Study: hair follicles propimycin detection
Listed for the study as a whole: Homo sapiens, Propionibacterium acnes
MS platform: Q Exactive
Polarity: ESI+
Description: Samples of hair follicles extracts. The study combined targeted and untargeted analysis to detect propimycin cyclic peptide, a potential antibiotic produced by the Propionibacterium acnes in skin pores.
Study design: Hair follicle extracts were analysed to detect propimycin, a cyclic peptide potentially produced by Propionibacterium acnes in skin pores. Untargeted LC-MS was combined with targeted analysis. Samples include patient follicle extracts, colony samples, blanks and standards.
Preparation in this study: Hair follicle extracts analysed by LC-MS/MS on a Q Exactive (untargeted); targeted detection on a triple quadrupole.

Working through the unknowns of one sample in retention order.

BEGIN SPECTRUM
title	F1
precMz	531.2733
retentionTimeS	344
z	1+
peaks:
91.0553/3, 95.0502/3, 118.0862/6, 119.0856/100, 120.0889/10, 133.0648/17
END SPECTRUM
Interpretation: Low-mass fragments fit 119.0856 C9H11+, 118.0862 C5H12NO2+.

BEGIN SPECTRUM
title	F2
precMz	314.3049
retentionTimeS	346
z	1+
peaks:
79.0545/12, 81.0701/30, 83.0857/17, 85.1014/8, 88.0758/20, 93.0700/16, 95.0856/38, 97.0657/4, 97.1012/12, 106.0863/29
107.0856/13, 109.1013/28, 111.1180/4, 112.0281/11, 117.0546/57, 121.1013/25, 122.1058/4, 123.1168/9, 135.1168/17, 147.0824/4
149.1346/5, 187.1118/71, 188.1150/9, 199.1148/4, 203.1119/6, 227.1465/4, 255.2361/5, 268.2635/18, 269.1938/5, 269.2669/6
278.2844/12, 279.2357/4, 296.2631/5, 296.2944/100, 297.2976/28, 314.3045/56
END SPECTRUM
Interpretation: Best ion formula, uncertain: C19H40NO2+.
Peak assignments: 314.3045 = C19H40NO2+ precursor; 296.2944 = C19H38NO+; 278.2844 = C19H36N+; 268.2635 = C17H34NO+; 109.1013 = C8H13+; 107.0856 = C8H11+; 97.1012 = C7H13+; 97.0657 = C6H9O+; 95.0856 = C7H11+; 93.0700 = C7H9+; 85.1014 = C6H13+; 83.0857 = C6H11+; 81.0701 = C6H9+; 79.0545 = C6H7+

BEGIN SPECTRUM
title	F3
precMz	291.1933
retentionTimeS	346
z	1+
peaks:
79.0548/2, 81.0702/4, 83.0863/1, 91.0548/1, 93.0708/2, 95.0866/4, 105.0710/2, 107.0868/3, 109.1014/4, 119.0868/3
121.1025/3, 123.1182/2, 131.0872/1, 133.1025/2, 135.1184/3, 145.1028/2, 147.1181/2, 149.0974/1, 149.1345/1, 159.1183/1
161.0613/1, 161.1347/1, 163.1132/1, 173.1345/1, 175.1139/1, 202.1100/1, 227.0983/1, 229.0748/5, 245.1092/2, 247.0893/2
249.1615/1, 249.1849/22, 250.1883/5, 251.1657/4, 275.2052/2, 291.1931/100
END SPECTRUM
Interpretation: Low-mass fragments fit 109.1014 C8H13+, 93.0708 C7H9+, 81.0702 C6H9+, 79.0548 C6H7+.

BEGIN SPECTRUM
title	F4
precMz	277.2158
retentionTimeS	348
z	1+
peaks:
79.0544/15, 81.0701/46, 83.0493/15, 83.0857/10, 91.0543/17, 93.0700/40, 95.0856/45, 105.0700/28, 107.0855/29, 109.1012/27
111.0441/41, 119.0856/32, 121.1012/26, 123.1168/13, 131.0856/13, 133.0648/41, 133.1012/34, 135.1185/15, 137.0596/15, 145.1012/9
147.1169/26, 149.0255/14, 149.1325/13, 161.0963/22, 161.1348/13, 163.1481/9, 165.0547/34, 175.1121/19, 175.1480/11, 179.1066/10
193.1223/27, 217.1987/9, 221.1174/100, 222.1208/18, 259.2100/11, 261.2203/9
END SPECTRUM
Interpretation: Best ion formula, uncertain: C16H30NaO2+. This ion alone may not settle the call.
Peak assignments: 175.1480 = C13H19+; 163.1481 = C12H19+; 149.1325 = C11H17+; 147.1169 = C11H15+; 133.1012 = C10H13+; 119.0856 = C9H11+; 109.1012 = C8H13+; 107.0855 = C8H11+; 105.0700 = C8H9+; 95.0856 = C7H11+; 93.0700 = C7H9+; 91.0543 = C7H7+; 83.0857 = C6H11+; 83.0493 = C5H7O+; 81.0701 = C6H9+; 79.0544 = C6H7+

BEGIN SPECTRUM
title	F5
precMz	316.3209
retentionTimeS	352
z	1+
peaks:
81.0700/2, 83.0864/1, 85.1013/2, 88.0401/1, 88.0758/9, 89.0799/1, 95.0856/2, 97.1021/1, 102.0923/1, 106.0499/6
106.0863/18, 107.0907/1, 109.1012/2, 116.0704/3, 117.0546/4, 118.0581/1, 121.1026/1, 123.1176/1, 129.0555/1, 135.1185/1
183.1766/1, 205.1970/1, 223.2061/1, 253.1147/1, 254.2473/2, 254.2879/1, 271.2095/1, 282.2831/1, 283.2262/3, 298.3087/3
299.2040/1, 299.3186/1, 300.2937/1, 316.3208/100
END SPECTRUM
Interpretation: Ion formula C19H42NO2+; adduct and structure open.
Chance of each structure for C19H38O2 [M+NH4]+: Methyl stearate, CCCCCCCCCCCCCCCCCC(=O)OC, p=0.25; FA 19:0, CCCCCCCCCCCCCCCCCCC(=O)O, p=0.16; something else, p=0.59
Peak assignments: 316.3208 = C19H42NO2+ precursor; 298.3087 = C19H40NO+; 254.2473 = C16H32NO+; 109.1012 = C8H13+; 106.0863 = C4H12NO2+; 102.0923 = C5H12NO+; 97.1021 = C7H13+; 95.0856 = C7H11+; 88.0758 = C4H10NO+; 85.1013 = C6H13+; 83.0864 = C6H11+; 81.0700 = C6H9+

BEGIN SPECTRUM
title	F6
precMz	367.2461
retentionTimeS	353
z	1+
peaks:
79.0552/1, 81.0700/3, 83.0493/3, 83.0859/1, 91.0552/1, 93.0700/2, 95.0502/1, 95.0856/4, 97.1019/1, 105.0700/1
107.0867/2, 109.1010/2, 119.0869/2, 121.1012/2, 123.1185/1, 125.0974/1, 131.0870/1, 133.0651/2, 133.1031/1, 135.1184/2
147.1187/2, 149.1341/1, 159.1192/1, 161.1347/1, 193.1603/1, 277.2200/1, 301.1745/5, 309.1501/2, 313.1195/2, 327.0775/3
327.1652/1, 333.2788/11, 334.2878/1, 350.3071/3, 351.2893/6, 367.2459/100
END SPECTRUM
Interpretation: Best ion formula, uncertain: C19H36NaO5+. This scan alone may not settle the call.

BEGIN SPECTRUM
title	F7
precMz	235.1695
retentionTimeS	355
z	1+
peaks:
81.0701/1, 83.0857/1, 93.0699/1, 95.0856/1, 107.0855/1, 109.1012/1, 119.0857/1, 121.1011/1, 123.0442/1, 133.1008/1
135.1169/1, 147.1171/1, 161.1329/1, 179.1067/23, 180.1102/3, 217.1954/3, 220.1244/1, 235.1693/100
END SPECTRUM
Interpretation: Likely 3,5-Ditert-butyl-4-hydroxybenzaldehyde, CC(C)(C)c1cc(C=O)cc(C(C)(C)C)c1O (C15H22O2, [M+H]+).
Chance of each structure for C15H22O2 [M+H]+: 3,5-Ditert-butyl-4-hydroxybenzaldehyde, CC(C)(C)c1cc(C=O)cc(C(C)(C)C)c1O, p=0.86; 3,5-Di-tert-butylsalicylaldehyde, CC(C)(C)c1cc(C=O)c(O)c(C(C)(C)C)c1, p=0.05; something else, p=0.09
Peak assignments: 235.1693 = C15H23O2+ precursor; 179.1067 = C11H15O2+ from *c1cc(C=O)cc(C(C)(C)C)c1O; 123.0442 = C7H7O2+; 95.0856 = C7H11+; 81.0701 = C6H9+

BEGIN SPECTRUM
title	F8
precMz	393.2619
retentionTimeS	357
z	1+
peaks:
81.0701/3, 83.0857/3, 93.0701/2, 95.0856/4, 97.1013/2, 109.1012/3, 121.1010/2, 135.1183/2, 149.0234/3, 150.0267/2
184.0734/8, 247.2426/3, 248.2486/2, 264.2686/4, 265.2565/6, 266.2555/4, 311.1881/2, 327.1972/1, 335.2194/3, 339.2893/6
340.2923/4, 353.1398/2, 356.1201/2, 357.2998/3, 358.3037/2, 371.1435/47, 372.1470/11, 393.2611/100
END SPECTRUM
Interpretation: Best ion formula, uncertain: C21H38NaO5+. This ion alone may not settle the call.

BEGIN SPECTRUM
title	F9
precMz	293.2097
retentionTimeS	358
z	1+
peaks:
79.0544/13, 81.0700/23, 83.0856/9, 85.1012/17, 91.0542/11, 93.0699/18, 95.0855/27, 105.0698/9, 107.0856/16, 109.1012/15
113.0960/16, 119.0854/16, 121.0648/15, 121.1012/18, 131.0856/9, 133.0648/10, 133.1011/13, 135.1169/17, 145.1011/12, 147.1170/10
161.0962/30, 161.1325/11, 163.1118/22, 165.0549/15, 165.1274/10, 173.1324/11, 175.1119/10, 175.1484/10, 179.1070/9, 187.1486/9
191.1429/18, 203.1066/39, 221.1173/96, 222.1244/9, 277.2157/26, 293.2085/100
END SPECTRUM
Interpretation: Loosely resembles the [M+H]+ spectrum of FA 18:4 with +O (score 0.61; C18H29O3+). Formula candidates: C18H29O3+ 0.81. Under C18H29O3+: assigned ions: 221.1173 C13H17O3+, 191.1429 C13H19O+, 187.1486 C14H19+, 179.1070 C11H15O2+, 175.1484 C13H19+, 175.1119 C12H15O+, 173.1324 C13H17+, 165.1274 C11H17O+, 165.0549 C9H9O3+, 163.1118 C11H15O+, 161.1325 C12H17+, 161.0962 C11H13O+, 147.1170 C11H15+, 145.1011 C11H13+, 133.1011 C10H13+, 133.0648 C9H9O+, 131.0856 C10H11+, 121.0648 C8H9O+, 119.0854 C9H11+, 113.0960 C7H13O+, 109.1012 C8H13+, 107.0856 C8H11+, 105.0698 C8H9+, 95.0855 C7H11+, 93.0699 C7H9+, 91.0542 C7H7+, 85.1012 C6H13+, 83.0856 C6H11+, 81.0700 C6H9+, 79.0544 C6H7+.

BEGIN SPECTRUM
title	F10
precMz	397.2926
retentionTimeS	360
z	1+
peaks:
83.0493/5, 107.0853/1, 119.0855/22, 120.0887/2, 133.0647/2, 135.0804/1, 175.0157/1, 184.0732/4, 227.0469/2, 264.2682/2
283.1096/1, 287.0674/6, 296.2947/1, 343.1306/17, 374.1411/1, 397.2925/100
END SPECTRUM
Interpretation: Probably MG 18:0;O, C21H42O5, as [M+Na]+. This ion alone may not settle the call.
Peak assignments: 397.2925 = C21H42NaO5+ precursor; 135.0804 = C9H11O+; 133.0647 = C9H9O+; 119.0855 = C9H11+; 83.0493 = C5H7O+

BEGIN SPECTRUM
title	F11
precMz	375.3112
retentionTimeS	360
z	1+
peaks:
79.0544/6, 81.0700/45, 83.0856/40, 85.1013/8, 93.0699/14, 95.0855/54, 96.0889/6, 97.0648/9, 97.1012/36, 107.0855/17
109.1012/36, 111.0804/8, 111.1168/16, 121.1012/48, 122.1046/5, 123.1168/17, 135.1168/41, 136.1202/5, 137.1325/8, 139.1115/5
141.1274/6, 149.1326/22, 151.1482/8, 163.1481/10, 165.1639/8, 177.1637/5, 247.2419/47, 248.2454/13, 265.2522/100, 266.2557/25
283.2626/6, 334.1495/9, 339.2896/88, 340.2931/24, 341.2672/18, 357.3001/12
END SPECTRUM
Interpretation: Probably MG 18:0;O, C21H42O5, as [M+H]+.
Peak assignments: 357.3001 = C21H41O4+; 341.2672 = C20H37O4+; 339.2896 = C21H39O3+; 283.2626 = C18H35O2+; 265.2522 = C18H33O+; 247.2419 = C18H31+; 177.1637 = C13H21+; 165.1639 = C12H21+; 163.1481 = C12H19+; 151.1482 = C11H19+; 149.1326 = C11H17+; 141.1274 = C9H17O+; 139.1115 = C9H15O+; 137.1325 = C10H17+; 111.1168 = C8H15+; 111.0804 = C7H11O+; 109.1012 = C8H13+; 107.0855 = C8H11+; 97.1012 = C7H13+; 97.0648 = C6H9O+; 95.0855 = C7H11+; 93.0699 = C7H9+; 85.1013 = C6H13+; 83.0856 = C6H11+; 81.0700 = C6H9+; 79.0544 = C6H7+

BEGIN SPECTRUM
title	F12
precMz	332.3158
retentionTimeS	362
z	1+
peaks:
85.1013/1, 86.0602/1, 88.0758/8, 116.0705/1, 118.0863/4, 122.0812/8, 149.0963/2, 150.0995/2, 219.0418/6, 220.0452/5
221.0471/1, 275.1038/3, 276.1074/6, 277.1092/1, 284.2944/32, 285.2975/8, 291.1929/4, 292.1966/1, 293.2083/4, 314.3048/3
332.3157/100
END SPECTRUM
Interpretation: Ion C19H42NO3+, likely [M+H]+ of C19H41NO3; structure open. This scan alone may not settle the call.
Chance of each structure for C19H41NO3 [M+H]+: CCCCCCCCCCCCCCC[N+]([O-])(CCO)CCO (in silico), p=0.13; something else, p=0.87
Peak assignments: 332.3157 = C19H42NO3+ precursor; 314.3048 = C19H40NO2+; 284.2944 = C18H38NO+; 122.0812 = C4H12NO3+; 118.0863 = C5H12NO2+; 88.0758 = C4H10NO+; 86.0602 = C4H8NO+; 85.1013 = C6H13+

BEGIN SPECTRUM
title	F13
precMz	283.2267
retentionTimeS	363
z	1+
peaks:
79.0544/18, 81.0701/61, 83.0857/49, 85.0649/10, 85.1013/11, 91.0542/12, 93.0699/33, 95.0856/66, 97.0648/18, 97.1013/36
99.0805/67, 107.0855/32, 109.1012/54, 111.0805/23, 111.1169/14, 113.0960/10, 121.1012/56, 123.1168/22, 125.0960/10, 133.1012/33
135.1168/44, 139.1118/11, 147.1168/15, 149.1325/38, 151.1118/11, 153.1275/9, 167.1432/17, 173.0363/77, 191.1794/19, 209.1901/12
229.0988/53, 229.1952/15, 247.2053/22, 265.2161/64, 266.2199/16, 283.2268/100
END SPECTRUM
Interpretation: Ion formula C17H31O3+; adduct and structure open.
Peak assignments: 283.2268 = C17H31O3+ precursor; 265.2161 = C17H29O2+; 247.2053 = C17H27O+; 229.1952 = C17H25+; 209.1901 = C14H25O+; 191.1794 = C14H23+; 167.1432 = C11H19O+; 153.1275 = C10H17O+; 151.1118 = C10H15O+; 149.1325 = C11H17+; 147.1168 = C11H15+; 139.1118 = C9H15O+; 133.1012 = C10H13+; 125.0960 = C8H13O+; 113.0960 = C7H13O+; 111.1169 = C8H15+; 111.0805 = C7H11O+; 109.1012 = C8H13+; 107.0855 = C8H11+; 99.0805 = C6H11O+; 97.1013 = C7H13+; 97.0648 = C6H9O+; 95.0856 = C7H11+; 93.0699 = C7H9+; 91.0542 = C7H7+; 85.1013 = C6H13+; 85.0649 = C5H9O+; 83.0857 = C6H11+; 81.0701 = C6H9+; 79.0544 = C6H7+

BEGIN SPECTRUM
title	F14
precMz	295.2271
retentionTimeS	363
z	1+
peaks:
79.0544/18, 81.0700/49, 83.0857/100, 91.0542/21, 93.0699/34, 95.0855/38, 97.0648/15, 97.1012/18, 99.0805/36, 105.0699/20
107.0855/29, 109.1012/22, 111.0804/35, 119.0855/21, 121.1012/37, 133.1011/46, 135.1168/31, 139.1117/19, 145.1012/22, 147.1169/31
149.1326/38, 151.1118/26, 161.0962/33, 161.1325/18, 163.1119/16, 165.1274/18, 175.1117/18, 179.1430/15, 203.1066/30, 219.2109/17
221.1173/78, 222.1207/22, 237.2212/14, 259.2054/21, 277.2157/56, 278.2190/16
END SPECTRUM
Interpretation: Ion C18H31O3+, likely [M+H]+ of C18H30O3; structure open.
Peak assignments: 277.2157 = C18H29O2+; 259.2054 = C18H27O+; 237.2212 = C16H29O+; 219.2109 = C16H27+; 179.1430 = C12H19O+; 165.1274 = C11H17O+; 163.1119 = C11H15O+; 161.1325 = C12H17+; 161.0962 = C11H13O+; 151.1118 = C10H15O+; 149.1326 = C11H17+; 147.1169 = C11H15+; 145.1012 = C11H13+; 139.1117 = C9H15O+; 133.1011 = C10H13+; 119.0855 = C9H11+; 111.0804 = C7H11O+; 109.1012 = C8H13+; 107.0855 = C8H11+; 105.0699 = C8H9+; 99.0805 = C6H11O+; 97.1012 = C7H13+; 97.0648 = C6H9O+; 95.0855 = C7H11+; 93.0699 = C7H9+; 91.0542 = C7H7+; 83.0857 = C6H11+; 81.0700 = C6H9+; 79.0544 = C6H7+

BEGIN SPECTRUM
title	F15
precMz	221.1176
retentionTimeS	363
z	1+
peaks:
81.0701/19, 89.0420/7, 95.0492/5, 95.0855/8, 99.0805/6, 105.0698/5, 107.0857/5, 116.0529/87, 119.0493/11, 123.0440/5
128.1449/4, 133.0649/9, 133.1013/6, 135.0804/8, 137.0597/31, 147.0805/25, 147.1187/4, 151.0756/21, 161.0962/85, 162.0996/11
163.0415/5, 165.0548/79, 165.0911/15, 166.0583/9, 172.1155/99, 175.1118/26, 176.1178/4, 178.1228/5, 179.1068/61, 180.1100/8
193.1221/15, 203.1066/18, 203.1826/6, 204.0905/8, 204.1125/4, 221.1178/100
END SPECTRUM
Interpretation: Ion formula C13H17O3+; adduct and structure open.
Peak assignments: 221.1178 = C13H17O3+ precursor; 203.1066 = C13H15O2+; 193.1221 = C12H17O2+; 179.1068 = C11H15O2+; 175.1118 = C12H15O+; 165.0911 = C10H13O2+; 165.0548 = C9H9O3+; 161.0962 = C11H13O+; 151.0756 = C9H11O2+; 147.0805 = C10H11O+; 137.0597 = C8H9O2+; 135.0804 = C9H11O+; 133.1013 = C10H13+; 133.0649 = C9H9O+; 123.0440 = C7H7O2+; 119.0493 = C8H7O+; 107.0857 = C8H11+; 105.0698 = C8H9+; 99.0805 = C6H11O+; 95.0855 = C7H11+; 95.0492 = C6H7O+; 81.0701 = C6H9+

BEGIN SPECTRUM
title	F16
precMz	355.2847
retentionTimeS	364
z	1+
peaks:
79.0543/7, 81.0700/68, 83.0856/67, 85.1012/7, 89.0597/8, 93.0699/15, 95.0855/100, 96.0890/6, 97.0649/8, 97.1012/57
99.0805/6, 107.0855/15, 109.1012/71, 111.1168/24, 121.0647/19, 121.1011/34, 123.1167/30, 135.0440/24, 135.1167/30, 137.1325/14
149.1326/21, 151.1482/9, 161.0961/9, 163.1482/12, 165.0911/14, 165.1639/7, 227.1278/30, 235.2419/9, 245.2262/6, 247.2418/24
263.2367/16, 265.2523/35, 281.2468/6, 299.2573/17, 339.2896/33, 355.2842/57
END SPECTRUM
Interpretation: Ion C21H39O4+, likely [M+H]+ of C21H38O4; structure open.
Peak assignments: 355.2842 = C21H39O4+ precursor; 299.2573 = C18H35O3+; 281.2468 = C18H33O2+; 265.2523 = C18H33O+; 263.2367 = C18H31O+; 247.2418 = C18H31+; 245.2262 = C18H29+; 235.2419 = C17H31+; 227.1278 = C12H19O4+; 165.1639 = C12H21+; 165.0911 = C10H13O2+; 163.1482 = C12H19+; 161.0961 = C11H13O+; 151.1482 = C11H19+; 149.1326 = C11H17+; 137.1325 = C10H17+; 135.0440 = C8H7O2+; 121.0647 = C8H9O+; 111.1168 = C8H15+; 109.1012 = C8H13+; 107.0855 = C8H11+; 99.0805 = C6H11O+; 97.1012 = C7H13+; 97.0649 = C6H9O+; 95.0855 = C7H11+; 93.0699 = C7H9+; 85.1012 = C6H13+; 83.0856 = C6H11+; 81.0700 = C6H9+; 79.0543 = C6H7+
